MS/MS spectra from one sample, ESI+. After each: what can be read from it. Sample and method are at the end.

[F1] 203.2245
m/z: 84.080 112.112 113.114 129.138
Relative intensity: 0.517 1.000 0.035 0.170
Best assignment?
Low-mass fragments fit 129.138 C7H17N2+. tR 13 s.

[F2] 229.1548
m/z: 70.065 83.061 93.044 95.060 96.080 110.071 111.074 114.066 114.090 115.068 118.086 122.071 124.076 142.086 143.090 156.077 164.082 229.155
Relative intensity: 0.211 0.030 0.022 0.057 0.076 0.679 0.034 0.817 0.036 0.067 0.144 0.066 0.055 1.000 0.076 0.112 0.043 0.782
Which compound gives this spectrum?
[M]+ of C11H21N2O3, probably Tmap, CC(C(=O)N1CCCC1C(=O)[O-])[N+](C)(C)C. tR 19 s.

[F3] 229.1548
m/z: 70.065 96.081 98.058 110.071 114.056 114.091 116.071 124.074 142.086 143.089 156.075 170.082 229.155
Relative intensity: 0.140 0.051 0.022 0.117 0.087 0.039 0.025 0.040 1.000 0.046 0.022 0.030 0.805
ion: [C4H8N+ (C7H13NO3 lost)] [C6H10N+ (C5H11NO3 lost)] - - - - - - [C7H12NO2+ (C4H9NO lost)] - - - [C11H21N2O3+ (precursor)]
Annotation?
Tentatively Tmap, CC(C(=O)N1CCCC1C(=O)[O-])[N+](C)(C)C (C11H21N2O3, [M]+). (p = 0.68). tR 22 s.
Structure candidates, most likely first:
- Tmap, CC(C(=O)N1CCCC1C(=O)[O-])[N+](C)(C)C as [M]+ 0.68
- C[N+](C)(C)CCC(=O)N1CCCC1C(=O)O as [M]+ (in silico) 0.03
- something else 0.29

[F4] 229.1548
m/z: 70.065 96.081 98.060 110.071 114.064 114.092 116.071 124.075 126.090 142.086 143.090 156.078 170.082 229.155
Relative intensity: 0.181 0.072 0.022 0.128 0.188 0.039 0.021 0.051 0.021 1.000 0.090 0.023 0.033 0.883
ion: [C4H8N+ pyrrolinium (proline/pyrrolidine immonium)] [C6H10N+ (C5H11NO3 lost)] - - - - - [C7H10NO+ (C4H11NO2 lost)] - [C7H12NO2+ (C4H9NO lost)] - - - [C11H21N2O3+ (precursor)]
Annotation?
[M]+ of C11H21N2O3, probably Tmap, CC(C(=O)N1CCCC1C(=O)[O-])[N+](C)(C)C. (p = 0.76). tR 25 s.
Structure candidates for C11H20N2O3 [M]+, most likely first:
- Tmap, CC(C(=O)N1CCCC1C(=O)[O-])[N+](C)(C)C 0.76
- something else 0.24

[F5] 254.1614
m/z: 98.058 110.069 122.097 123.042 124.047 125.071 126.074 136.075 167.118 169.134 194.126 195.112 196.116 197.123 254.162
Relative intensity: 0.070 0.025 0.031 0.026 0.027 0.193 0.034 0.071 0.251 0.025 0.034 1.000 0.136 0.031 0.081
ion: - - - - - [C6H9N2O+ (C5H11N3O lost)] - [C8H10NO+ (C3H10N4O lost)] [C9H15N2O+ (C2H5N3O lost)] - - [C10H15N2O2+ (CH5N3 lost)] - - [C11H20N5O2+ (precursor)]
Annotation?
[M+H]+ of C11H19N5O2; a weak lead is Verpacamide A, NC(N)=NCCCC1NC(=O)C2CCCN2C1=O or something close to it. Likely class: Carboxylic acids and derivatives. (p = 0.67). tR 27 s.
Structure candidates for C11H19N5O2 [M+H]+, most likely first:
- Verpacamide A, NC(N)=NCCCC1NC(=O)C2CCCN2C1=O 0.67
- something else 0.33

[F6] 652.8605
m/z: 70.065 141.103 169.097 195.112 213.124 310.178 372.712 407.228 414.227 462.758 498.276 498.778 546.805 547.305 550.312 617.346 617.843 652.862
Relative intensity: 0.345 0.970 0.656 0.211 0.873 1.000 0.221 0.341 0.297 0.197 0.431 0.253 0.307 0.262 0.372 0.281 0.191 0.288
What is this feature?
Low-mass fragments fit 169.097 C8H13N2O2+, 141.103 C7H13N2O+, 70.065 C4H8N+. Often a marker: 70.065 (proline immonium); isomers are possible. tR 184 s.

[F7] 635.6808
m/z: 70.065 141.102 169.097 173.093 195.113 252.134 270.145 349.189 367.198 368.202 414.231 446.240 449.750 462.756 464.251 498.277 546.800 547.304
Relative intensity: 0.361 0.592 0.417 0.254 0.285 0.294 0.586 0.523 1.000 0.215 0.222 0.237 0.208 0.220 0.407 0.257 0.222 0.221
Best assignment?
Low-mass fragments fit 169.097 C8H13N2O2+, 141.102 C7H13N2O+, 70.065 C4H8N+. Often a marker: 70.065 (proline immonium); isomers are possible. tR 192 s.

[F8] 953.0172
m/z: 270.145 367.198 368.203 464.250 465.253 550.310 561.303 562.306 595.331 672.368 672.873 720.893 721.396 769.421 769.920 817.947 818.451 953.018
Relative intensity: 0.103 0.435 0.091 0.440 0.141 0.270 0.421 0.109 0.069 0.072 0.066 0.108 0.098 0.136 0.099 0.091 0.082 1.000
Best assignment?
No confident match or formula. tR 194 s.

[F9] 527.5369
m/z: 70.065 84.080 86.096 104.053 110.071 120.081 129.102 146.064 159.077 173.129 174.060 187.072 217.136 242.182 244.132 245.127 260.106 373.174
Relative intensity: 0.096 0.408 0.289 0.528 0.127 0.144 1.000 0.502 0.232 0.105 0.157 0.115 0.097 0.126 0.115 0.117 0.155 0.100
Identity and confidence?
Low-mass fragments fit 129.102 C6H13N2O+, 120.081 C8H10N+, 110.071 C5H8N3+, 86.096 C5H12N+, 84.080 C5H10N+, 70.065 C4H8N+. Often a marker: 86.096 (leucine or isoleucine immonium), 84.080 (lysine or pipecolate immonium); isomers are possible. tR 223 s.

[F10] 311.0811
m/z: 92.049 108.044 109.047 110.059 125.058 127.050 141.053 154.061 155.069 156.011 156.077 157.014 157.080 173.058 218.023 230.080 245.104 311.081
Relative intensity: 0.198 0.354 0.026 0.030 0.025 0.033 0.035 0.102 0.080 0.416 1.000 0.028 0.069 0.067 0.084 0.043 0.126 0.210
ion: [C6H6N+ from *c1ccc(N)cc1] [C6H6NO+] - - - - - [C6H8N3O2+ from *Nc1cc(OC)nc(OC)n1] - [C6H6NO2S+ from *S(=O)(=O)c1ccc(N)cc1] [C6H10N3O2+ from *Nc1cc(OC)nc(OC)n1] - - - [C6H8N3O4S+ from *S(=O)(=O)Nc1cc(OC)nc(OC)n1] - [C12H13N4O2+ (H2O2S lost)] [C12H15N4O4S+ (precursor)]
What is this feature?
[M+H]+ of C12H14N4O4S, probably Sulfadimethoxine, COc1cc(NS(=O)(=O)c2ccc(N)cc2)nc(OC)n1. Likely class: Benzene and substituted derivatives. (p = 0.79). tR 249 s.
Structure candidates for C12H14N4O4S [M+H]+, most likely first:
- Sulfadimethoxine, COc1cc(NS(=O)(=O)c2ccc(N)cc2)nc(OC)n1 0.79
- sulphamoprine, COc1cc(OC)nc(NS(=O)(=O)c2ccc(N)cc2)n1 0.09
- Sulfadoxine, COc1ncnc(NS(=O)(=O)c2ccc(N)cc2)c1OC 0.05
- something else 0.07

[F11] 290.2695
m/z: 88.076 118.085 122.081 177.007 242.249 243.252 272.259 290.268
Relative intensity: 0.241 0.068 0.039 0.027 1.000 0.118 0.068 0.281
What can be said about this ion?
Ion formula probably C16H36NO3+. tR 333 s.

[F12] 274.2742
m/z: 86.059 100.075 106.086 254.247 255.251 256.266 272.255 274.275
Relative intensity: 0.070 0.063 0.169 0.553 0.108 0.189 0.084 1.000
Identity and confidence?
The ion is C16H36NO2+. tR 336 s.

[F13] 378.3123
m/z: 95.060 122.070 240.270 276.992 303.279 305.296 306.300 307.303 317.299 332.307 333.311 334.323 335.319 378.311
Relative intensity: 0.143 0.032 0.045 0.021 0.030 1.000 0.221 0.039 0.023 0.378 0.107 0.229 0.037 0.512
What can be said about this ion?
Ion C22H40N3O2+, likely [M+H]+ of C22H39N3O2; structure open. tR 346 s.

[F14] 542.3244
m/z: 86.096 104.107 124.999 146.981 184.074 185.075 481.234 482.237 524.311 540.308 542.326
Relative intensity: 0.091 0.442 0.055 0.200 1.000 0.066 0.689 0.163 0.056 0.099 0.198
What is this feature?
A weak lead: LPC 20:5, C28H48NO7P, [M+H]+. tR 377 s.

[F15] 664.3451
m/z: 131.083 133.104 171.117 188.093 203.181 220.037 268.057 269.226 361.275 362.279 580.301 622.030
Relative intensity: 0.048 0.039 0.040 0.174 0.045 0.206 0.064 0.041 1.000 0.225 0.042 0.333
ion: - - - - - [C7H11NO5P+] [C8H15NO7P+] [C20H29+] [C26H35N+•] - [C30H47NO8P+ (CH8O4 lost)] -
What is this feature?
Ion C31H55NO12P+, likely [M+H]+ of C31H54NO12P; structure open. Likely class: Glycerophospholipids. (p = 0.90). tR 377 s.
Structure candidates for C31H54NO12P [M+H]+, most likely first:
- CCCCCC=CCC=CCC=CCC=CCCCC(=O)OC(CO)COP(=O)(O)OCCNCC1(O)OCC(O)C(O)C1O (in silico) 0.15
- CCCCCC=CCC=CCC=CCC=CCCCC(=O)OCC(O)COP(=O)(O)OCCNCC1(O)OCC(O)C(O)C1O (in silico) 0.06
- something else 0.79

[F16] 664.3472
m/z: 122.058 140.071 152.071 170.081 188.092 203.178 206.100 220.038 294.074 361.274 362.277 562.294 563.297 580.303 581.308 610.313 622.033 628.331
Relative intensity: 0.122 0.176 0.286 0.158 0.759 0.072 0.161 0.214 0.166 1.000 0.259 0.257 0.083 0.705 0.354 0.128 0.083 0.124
ion: - - [C8H10NO2+] [C8H12NO3+] [C8H14NO4+] [C15H23+] - - [C10H17NO7P+] [C23H37O3+] - - - [C30H47NO8P+ (CH8O4 lost)] [C27H50O11P+ (C4H5NO lost)] [C31H49NO9P+ (3 H2O lost)] - -
Best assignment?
Ion C31H55NO12P+, likely [M+H]+ of C31H54NO12P; structure open. (p = 0.81). tR 383 s.
Structure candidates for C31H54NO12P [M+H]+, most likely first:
- CCCCCC=CCC=CCC=CCC=CCCCC(=O)OC(CO)COP(=O)(O)OCCNCC1(O)OCC(O)C(O)C1O (in silico) 0.13
- CCCCCC=CCC=CCC=CCC=CCCCC(=O)OCC(O)COP(=O)(O)OCCNCC1(O)OCC(O)C(O)C1O (in silico) 0.06
- something else 0.81

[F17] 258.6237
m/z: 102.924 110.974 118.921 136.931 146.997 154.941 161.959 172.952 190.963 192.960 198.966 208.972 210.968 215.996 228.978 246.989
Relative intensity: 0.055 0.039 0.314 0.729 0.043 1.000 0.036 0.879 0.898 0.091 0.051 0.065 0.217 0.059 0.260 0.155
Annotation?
Likely inorganic or metal-containing ion. (p = 0.80). tR 383 s.

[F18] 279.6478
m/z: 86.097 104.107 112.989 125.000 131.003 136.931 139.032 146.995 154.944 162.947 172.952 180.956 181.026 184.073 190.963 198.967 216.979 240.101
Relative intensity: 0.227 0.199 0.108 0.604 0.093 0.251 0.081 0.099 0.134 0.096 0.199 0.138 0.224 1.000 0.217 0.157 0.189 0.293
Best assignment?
No annotation. tR 386 s.

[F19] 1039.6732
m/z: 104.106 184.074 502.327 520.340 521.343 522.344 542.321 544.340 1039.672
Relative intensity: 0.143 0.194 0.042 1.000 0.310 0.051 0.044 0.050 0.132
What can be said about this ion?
Ion formula probably C52H101N2O14P2+. Much of the strong signal is not assigned to this ion. tR 393 s.

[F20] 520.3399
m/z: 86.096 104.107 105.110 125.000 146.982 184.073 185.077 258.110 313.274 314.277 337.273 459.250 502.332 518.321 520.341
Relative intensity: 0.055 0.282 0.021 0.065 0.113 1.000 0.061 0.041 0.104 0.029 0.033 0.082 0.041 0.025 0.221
ion: [C5H12N+] [C5H14NO+] - [C2H6O4P+] - [C5H15NO4P+] - [C8H21NO6P+] [C19H37O3+] - - - - - [C26H51NO7P+ (precursor)]
Which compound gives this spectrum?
A weak lead: LPC 18:2, C26H50NO7P, [M+H]+. (p = 0.54). tR 397 s.

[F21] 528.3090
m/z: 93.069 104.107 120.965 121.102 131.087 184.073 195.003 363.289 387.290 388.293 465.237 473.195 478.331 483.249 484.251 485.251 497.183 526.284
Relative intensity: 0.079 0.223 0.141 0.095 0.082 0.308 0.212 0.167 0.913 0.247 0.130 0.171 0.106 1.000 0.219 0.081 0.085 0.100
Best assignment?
Ion formula probably C27H47NO7P+. tR 403 s.

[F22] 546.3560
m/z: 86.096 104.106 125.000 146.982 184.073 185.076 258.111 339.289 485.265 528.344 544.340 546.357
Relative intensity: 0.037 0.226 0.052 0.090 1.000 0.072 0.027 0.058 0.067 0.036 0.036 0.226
ion: - [C5H14NO+] [C2H6O4P+] - [C5H15NO4P+] - - [C21H39O3+] - - - [C28H53NO7P+ (precursor)]
Annotation?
Likely the lipid LPC 20:3 (C28H52NO7P, [M+H]+). (p = 0.73). tR 407 s.

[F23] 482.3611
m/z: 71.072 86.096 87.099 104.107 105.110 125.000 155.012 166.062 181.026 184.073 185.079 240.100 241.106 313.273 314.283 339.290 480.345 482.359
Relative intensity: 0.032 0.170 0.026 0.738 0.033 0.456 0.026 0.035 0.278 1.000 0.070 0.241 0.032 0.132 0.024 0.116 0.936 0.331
ion: - [C5H12N+] - [C5H14NO+] - [C2H6O4P+] - - [C5H10O5P+] [C5H15NO4P+] - - - [C19H37O3+ (C5H16NO3P lost)] - [C21H39O3+ (C3H14NO3P lost)] - [C24H53NO6P+ (precursor)]
What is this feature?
Likely the lipid LPC O-16:0 (C24H52NO6P, [M+H]+). (p = 0.75). tR 417 s.

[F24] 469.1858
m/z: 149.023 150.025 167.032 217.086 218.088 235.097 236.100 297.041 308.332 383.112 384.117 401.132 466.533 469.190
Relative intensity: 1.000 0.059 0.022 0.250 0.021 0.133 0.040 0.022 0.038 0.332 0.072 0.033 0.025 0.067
ion: [C8H5O3+] - - [C13H13O3+] - [C13H15O4+] - - - [C21H19O7+ (C5H10O lost)] - - - [C26H29O8+ (precursor)]
What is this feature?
Ion formula probably C26H29O8+. (p = 0.58). tR 431 s.
Structure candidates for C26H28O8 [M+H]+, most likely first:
- CC1(C)COC(=O)c2ccccc2C(=O)OCC(C)(C)COC(=O)c2ccccc2C(=O)OC1 0.36
- CC1(C)COC(=O)c2ccc(cc2)C(=O)OCC(C)(C)COC(=O)c2ccc(cc2)C(=O)OC1 0.08
- CC1(C)COC(=O)c2cccc(c2)C(=O)OCC(C)(C)COC(=O)c2cccc(c2)C(=O)OC1 0.06
- something else 0.50

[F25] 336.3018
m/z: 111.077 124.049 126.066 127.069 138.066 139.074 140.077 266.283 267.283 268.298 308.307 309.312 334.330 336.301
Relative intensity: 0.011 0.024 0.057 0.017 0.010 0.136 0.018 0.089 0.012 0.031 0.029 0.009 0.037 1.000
ion: - [C5H6N3O+] [C5H8N3O+] - [C6H8N3O+ (C14H30 lost)] [C6H9N3O+•] - [C18H36N+ (C2H2N2O lost)] - - - - - [C20H38N3O+ (precursor)]
Annotation?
Ion C20H38N3O+, likely [M+H]+ of C20H37N3O; structure open. (p = 0.75). tR 440 s.

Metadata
Source given for the study: food metagenome
MS platform: maXis
Preparation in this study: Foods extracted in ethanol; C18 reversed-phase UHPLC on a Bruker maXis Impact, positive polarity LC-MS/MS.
Dose: 10x dilution
Extract: ethanol
Material: food
Method: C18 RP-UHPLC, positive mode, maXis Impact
Dataset: FOOD Project - Plate 1
Tags: Global FoodOmics, plate_1, simple and complex
Accession: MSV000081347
